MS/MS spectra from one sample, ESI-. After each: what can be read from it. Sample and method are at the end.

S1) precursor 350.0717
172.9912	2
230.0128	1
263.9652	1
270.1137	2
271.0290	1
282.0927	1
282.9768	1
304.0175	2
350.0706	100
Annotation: Likely formula C16H17NO6S ([M-H]-, ion C16H16NO6S-). Estimated probability 0.79. CE 20.
Assigned peaks: 350.0706: precursor; 271.0290: C11H11O6S- loss of C5H5N; 270.1137: C16H16NO3- loss of SO3; 230.0128: C8H8NO5S-; 172.9912: C6H5O4S-

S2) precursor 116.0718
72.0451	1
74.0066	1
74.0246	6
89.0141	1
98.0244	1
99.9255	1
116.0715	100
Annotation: Best ion formula, uncertain: C5H10NO2-. This spectrum alone may not be enough to confirm it. Estimated probability 0.80. CE 30.
Assigned peaks: 116.0715: precursor; 74.0246: C2H4NO2- loss of C3H6; 72.0451: C3H6NO- loss of C2H4O

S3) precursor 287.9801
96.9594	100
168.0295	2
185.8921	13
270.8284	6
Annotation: Reads as inorganic or metal-containing ion. Estimated probability 0.80. CE 30.

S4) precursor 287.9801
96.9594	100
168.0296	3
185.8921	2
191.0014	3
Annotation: Reads as inorganic or metal-containing ion. Estimated probability 0.80. CE 20.

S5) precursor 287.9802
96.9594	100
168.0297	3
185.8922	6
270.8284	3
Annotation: Reads as inorganic or metal-containing ion. Estimated probability 0.80. CE 25.

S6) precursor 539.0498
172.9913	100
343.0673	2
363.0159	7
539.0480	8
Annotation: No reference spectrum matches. Tentative formulas, best first: C17H21N2O14P2- 0.20. CE 20.

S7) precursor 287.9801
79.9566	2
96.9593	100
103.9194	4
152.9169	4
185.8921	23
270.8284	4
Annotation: Reads as inorganic or metal-containing ion. Estimated probability 0.80. CE 50.

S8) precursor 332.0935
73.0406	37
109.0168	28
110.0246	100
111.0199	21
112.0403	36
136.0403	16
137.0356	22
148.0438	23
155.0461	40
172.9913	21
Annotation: Likely formula C12H19N3O6S ([M-H]-, ion C12H18N3O6S-). This scan alone may not settle the call. Estimated probability 0.78. CE 40.
Assigned peaks: 172.9913: C6H5O4S-; 155.0461: C6H7N2O3-; 148.0438: C5H10NO2S-; 137.0356: C6H5N2O2-; 136.0403: C7H6NO2-; 112.0403: C5H6NO2-; 111.0199: C4H3N2O2-; 110.0246: C5H4NO2-; 109.0168: C5H3NO2-•; 73.0406: C2H5N2O-

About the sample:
Study organism: Homo sapiens
Project: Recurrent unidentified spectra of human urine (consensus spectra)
